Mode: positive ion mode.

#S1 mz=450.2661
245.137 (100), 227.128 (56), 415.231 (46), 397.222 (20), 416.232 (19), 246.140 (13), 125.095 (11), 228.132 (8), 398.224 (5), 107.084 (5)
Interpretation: Ion formula probably C21H40NO9+. RT 254 s.
Peak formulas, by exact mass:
- 107.084 C8H11+
- 125.095 C8H13O+
- 227.128 C12H19O4+
- 245.137 C12H21O5+
- 397.222 C21H33O7+ (2 H2O + NH3 lost)
- 415.231 C21H35O8+ (H2O + NH3 lost)

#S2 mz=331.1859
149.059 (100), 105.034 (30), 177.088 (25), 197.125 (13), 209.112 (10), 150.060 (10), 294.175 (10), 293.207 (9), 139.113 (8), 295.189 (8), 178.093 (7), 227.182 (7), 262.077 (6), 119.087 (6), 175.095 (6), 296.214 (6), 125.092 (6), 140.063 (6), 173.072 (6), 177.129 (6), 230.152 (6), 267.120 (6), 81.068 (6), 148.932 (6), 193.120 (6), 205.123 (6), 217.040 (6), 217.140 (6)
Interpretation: Ion formula probably C18H28NaO4+. A better scan would help confirm this. Estimated probability 0.86. RT 256 s.
Peak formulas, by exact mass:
- 105.034 C7H5O+
- 125.092 C6H14NaO+
- 149.059 C9H9O2+
- 175.095 C8H15O4+
- 205.123 C13H17O2+
- 209.112 C10H18NaO3+

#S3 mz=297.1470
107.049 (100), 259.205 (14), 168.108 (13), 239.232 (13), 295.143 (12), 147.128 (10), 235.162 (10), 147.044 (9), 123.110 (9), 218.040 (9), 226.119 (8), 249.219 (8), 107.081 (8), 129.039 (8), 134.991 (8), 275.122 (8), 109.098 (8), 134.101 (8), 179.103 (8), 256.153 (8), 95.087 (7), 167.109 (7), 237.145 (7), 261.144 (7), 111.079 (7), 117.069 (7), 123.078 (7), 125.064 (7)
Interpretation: C19H21O3+; most likely C19H20O3 as [M+H]+. No structure assigned. A better scan would help confirm this. Estimated probability 0.72. RT 262 s.
Peak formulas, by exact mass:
- 95.087 C7H11+
- 107.049 C7H7O+
- 111.079 C7H11O+
- 117.069 C9H9+
- 123.078 C8H11O+
- 147.044 C9H7O2+
Candidates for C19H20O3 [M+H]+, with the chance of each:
- Platyphyllenone, O=C(C=CCCc1ccc(O)cc1)CCc1ccc(O)cc1, p=0.11
- something else, p=0.89

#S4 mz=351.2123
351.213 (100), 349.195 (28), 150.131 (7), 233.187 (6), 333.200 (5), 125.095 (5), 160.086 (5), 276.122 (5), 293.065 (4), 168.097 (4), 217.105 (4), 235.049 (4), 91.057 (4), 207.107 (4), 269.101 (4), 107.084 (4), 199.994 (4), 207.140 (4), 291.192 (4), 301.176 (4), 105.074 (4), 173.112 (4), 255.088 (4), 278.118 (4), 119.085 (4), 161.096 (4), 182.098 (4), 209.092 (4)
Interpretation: Ion formula probably C18H32NaO5+. Another ion of the same compound would help confirm this. RT 262 s.

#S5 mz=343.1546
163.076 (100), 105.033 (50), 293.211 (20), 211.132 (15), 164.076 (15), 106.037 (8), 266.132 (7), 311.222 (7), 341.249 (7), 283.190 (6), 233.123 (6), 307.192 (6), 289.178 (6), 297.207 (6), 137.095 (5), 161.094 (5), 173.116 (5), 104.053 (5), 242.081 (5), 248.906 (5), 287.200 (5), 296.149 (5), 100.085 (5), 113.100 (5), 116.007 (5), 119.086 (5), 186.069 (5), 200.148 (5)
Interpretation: [M+H]+ of C20H22O5; probably Di(propylene glycol) dibenzoate, CC(COCC(C)OC(=O)c1ccccc1)OC(=O)c1ccccc1 or a near isomer. Estimated probability 0.75. RT 264 s.
Peak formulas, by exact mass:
- 105.033 C7H5O+
- 119.086 C9H11+
- 137.095 C9H13O+
- 161.094 C11H13O+
- 163.076 C10H11O2+
- 173.116 C9H17O3+
- 211.132 C12H19O3+
Candidates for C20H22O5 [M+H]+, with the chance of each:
- Di(propylene glycol) dibenzoate, CC(COCC(C)OC(=O)c1ccccc1)OC(=O)c1ccccc1, p=0.43
- 3-(3-benzoyloxypropoxy)propyl benzoate, O=C(OCCCOCCCOC(=O)c1ccccc1)c1ccccc1, p=0.10
- 2-(2-benzoyloxypropoxy)propyl benzoate, CC(COC(=O)c1ccccc1)OCC(C)OC(=O)c1ccccc1, p=0.08
- something else, p=0.39

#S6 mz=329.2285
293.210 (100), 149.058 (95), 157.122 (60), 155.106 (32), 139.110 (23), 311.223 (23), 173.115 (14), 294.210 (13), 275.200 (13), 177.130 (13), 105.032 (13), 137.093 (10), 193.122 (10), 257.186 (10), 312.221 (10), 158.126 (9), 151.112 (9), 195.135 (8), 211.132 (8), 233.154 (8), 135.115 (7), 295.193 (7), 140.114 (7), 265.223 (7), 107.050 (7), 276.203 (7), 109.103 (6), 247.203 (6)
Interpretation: Ion formula probably C18H33O5+. A better scan would help confirm this. Estimated probability 0.74. RT 266 s.
Peak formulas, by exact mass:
- 105.032 C7H5O+
- 107.050 C7H7O+
- 135.115 C10H15+
- 139.110 C9H15O+
- 149.058 C9H9O2+
- 151.112 C10H15O+
- 155.106 C9H15O2+
- 157.122 C9H17O2+
- 173.115 C9H17O3+
- 195.135 C12H19O2+
- 211.132 C12H19O3+
- 233.154 C15H21O2+ (C3H12O3 lost)
- 247.203 C17H27O+ (CH6O4 lost)
- 257.186 C18H25O+ (H8O4 lost)
- 275.200 C18H27O2+ (3 H2O lost)
- 293.210 C18H29O3+ (2 H2O lost)
- 311.223 C18H31O4+ (H2O lost)

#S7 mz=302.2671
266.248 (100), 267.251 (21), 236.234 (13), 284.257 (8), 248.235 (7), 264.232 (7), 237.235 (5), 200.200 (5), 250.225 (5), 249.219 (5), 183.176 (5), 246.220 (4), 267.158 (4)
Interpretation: Tentatively the lipid SPB 17:1;O3 (C17H35NO3, [M+H]+). Estimated probability 0.63. RT 267 s.
Peak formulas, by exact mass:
- 200.200 C12H26NO+
- 236.234 C16H30N+ (CH6O3 lost)
- 248.235 C17H30N+ (3 H2O lost)
- 249.219 C17H29O+ (2 H2O + NH3 lost)
- 266.248 C17H32NO+ (2 H2O lost)
- 284.257 C17H34NO2+ (H2O lost)

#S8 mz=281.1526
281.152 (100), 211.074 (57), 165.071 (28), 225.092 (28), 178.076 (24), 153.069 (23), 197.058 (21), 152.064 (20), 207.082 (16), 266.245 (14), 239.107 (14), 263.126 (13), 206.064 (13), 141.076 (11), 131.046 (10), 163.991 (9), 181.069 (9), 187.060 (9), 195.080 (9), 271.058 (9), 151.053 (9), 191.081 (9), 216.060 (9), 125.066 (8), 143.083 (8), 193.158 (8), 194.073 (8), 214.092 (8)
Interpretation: Ion formula probably C19H21O2+. RT 267 s.

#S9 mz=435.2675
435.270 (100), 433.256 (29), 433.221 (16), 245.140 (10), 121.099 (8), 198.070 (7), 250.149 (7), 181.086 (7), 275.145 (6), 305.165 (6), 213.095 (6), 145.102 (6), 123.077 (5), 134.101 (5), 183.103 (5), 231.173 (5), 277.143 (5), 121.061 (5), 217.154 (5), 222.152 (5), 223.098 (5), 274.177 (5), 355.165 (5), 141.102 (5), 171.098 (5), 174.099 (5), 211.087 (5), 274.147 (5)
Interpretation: Ion formula probably C23H40NaO6+. Another ion of the same compound would help confirm this. RT 270 s.

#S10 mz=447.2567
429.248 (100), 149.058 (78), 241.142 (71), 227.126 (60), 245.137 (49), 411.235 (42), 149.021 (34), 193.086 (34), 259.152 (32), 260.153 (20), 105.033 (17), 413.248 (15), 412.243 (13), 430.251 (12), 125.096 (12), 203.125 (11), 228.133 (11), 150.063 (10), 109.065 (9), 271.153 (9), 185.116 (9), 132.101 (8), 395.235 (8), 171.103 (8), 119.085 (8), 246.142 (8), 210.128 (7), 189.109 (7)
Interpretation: Ion formula probably C22H39O9+. RT 272 s.
Peak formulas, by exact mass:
- 105.033 C7H5O+
- 109.065 C7H9O+
- 119.085 C9H11+
- 125.096 C8H13O+
- 149.021 C8H5O3+
- 149.058 C9H9O2+
- 185.116 C10H17O3+
- 189.109 C9H17O4+
- 193.086 C11H13O3+
- 203.125 C10H19O4+
- 227.126 C12H19O4+
- 241.142 C13H21O4+
- 245.137 C12H21O5+
- 259.152 C13H23O5+
- 271.153 C14H23O5+
- 411.235 C22H35O7+ (2 H2O lost)
- 429.248 C22H37O8+ (H2O lost)

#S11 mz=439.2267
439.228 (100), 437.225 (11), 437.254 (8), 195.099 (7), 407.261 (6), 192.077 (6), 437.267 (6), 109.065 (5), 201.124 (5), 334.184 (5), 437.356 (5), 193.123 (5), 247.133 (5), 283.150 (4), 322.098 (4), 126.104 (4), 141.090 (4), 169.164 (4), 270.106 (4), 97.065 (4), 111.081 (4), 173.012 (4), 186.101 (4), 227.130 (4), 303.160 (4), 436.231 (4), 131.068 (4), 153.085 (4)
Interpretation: Ion formula probably C21H36NaO8+. Another ion of the same compound would help confirm this. RT 273 s.

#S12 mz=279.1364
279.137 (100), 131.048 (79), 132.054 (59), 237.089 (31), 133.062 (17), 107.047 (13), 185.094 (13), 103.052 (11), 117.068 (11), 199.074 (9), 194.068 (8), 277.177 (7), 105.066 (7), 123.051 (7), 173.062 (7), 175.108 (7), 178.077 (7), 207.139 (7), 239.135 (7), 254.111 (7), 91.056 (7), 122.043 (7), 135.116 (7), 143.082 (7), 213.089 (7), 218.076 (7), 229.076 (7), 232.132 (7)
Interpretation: Composition C19H19O2+; not identified further. A better scan would help confirm this. Estimated probability 0.92. RT 274 s.
Peak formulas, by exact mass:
- 91.056 C7H7+
- 117.068 C9H9+
- 131.048 C9H7O+
- 185.094 C13H13O+ (C6H6O lost)
- 199.074 C13H11O2+ (C6H8 lost)
- 213.089 C14H13O2+ (C5H6 lost)
- 237.089 C16H13O2+ (C3H6 lost)
- 279.137 C19H19O2+ precursor
Candidates, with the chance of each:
- Oc1ccc2cc1Oc1ccc(cc1)CCC=CC=CC2 as [M+H]+, p=0.17
- Oc1ccc2cc1Oc1ccc(cc1)CCC=CC(O)CC2 as [M+H-H2O]+, p=0.03
- something else, p=0.80

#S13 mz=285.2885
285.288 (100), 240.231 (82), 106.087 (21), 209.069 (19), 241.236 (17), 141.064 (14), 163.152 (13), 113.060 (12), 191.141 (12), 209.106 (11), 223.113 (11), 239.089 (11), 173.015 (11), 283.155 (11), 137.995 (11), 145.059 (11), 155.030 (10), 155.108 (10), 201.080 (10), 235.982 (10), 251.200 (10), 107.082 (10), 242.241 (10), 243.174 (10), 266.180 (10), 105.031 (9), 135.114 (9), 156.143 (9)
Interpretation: Ion formula probably C17H37N2O+. A better scan would help confirm this. Much of the strong signal is not assigned to this ion. RT 274 s.

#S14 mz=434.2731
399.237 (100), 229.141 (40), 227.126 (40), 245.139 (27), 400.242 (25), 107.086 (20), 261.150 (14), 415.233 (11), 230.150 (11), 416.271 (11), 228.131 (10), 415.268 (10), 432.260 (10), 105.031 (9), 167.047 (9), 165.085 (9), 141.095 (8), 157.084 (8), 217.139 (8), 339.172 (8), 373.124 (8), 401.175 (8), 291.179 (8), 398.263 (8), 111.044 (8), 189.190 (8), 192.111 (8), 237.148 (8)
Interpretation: Ion formula probably C21H40NO8+. RT 277 s.
Peak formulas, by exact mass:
- 105.031 C7H5O+
- 107.086 C8H11+
- 111.044 C6H7O2+
- 157.084 C8H13O3+
- 167.047 C12H7O+
- 227.126 C12H19O4+
- 229.141 C12H21O4+
- 237.148 C14H21O3+
- 245.139 C12H21O5+
- 291.179 C14H27O6+
- 399.237 C21H35O7+ (H2O + NH3 lost)

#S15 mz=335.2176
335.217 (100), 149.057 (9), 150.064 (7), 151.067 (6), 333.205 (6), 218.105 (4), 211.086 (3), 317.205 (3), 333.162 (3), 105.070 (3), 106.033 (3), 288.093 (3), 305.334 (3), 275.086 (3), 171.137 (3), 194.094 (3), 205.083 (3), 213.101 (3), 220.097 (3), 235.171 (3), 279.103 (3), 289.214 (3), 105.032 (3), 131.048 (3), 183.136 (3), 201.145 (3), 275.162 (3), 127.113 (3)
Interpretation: Ion formula probably C20H31O4+. A better scan would help confirm this. RT 279 s.

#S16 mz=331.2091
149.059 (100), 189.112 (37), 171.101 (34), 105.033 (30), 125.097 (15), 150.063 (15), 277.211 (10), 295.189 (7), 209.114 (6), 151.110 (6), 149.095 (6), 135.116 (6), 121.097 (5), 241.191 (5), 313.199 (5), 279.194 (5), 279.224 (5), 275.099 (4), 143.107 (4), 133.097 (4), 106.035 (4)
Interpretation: Ion formula probably C17H31O6+. A better scan would help confirm this. Estimated probability 0.61. RT 280 s.
Peak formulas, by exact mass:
- 105.033 C7H5O+
- 125.097 C8H13O+
- 135.116 C10H15+
- 143.107 C8H15O2+
- 149.059 C9H9O2+
- 149.095 C10H13O+
- 151.110 C10H15O+
- 171.101 C9H15O3+
- 189.112 C9H17O4+
- 295.189 C17H27O4+ (2 H2O lost)
- 313.199 C17H29O5+ (H2O lost)

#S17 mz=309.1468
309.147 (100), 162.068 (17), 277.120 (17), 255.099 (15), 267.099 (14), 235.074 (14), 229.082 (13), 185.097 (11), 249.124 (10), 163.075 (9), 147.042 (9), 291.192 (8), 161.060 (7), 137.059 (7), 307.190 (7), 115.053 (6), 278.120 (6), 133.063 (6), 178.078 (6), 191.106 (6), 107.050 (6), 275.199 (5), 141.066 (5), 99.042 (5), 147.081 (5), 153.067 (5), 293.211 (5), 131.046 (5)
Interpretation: C20H21O3+; most likely C20H20O3 as [M+H]+. No structure assigned. A better scan would help confirm this. Estimated probability 0.80. RT 285 s.
Peak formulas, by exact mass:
- 99.042 C5H7O2+
- 107.050 C7H7O+
- 115.053 C9H7+
- 133.063 C9H9O+
- 137.059 C8H9O2+
- 147.042 C9H7O2+
- 147.081 C10H11O+
- 161.060 C10H9O2+
- 163.075 C10H11O2+
- 185.097 C13H13O+
- 191.106 C12H15O2+
- 235.074 C16H11O2+ (C4H10O lost)
- 249.124 C18H17O+ (C2H4O2 lost)
- 255.099 C16H15O3+ (C4H6 lost)
- 267.099 C17H15O3+ (C3H6 lost)
- 277.120 C19H17O2+ (CH4O lost)
- 309.147 C20H21O3+ precursor

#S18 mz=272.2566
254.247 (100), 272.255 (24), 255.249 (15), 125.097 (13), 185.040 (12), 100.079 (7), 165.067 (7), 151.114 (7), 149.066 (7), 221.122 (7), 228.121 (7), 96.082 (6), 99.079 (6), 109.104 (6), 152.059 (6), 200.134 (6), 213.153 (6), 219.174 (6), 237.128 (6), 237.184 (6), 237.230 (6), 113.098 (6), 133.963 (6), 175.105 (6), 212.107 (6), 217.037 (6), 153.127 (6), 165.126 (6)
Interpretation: Ion formula probably C16H34NO2+. Estimated probability 0.59. RT 287 s.
Peak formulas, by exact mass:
- 96.082 C6H10N+
- 99.079 C6H11O+
- 125.097 C8H13O+
- 254.247 C16H32NO+ (H2O lost)
- 272.255 C16H34NO2+ precursor

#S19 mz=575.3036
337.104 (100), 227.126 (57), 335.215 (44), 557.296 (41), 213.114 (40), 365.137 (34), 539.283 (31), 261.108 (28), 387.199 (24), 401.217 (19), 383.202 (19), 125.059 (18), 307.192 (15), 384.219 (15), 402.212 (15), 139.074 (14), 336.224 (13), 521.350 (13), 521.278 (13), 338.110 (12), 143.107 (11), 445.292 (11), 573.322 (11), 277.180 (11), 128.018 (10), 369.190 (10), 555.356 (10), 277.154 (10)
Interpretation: Composition C28H47O12+; not identified further. A better scan would help confirm this. Estimated probability 0.92. RT 289 s.
Peak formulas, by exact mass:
- 125.059 C7H9O2+
- 139.074 C8H11O2+
- 143.107 C8H15O2+
- 227.126 C12H19O4+
- 261.108 C15H17O4+
- 277.154 C20H21O+
- 277.180 C17H25O3+
- 307.192 C18H27O4+
- 369.190 C19H29O7+
- 383.202 C20H31O7+
- 387.199 C19H31O8+
- 401.217 C20H33O8+
- 445.292 C27H41O5+
- 539.283 C28H43O10+ (2 H2O lost)
- 557.296 C28H45O11+ (H2O lost)

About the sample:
Organism or sample type: Homo sapiens
Mass spectrometer: maXis
Study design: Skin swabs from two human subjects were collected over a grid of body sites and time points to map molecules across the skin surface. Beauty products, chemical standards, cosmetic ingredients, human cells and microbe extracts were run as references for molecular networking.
Material: skin swab
Project: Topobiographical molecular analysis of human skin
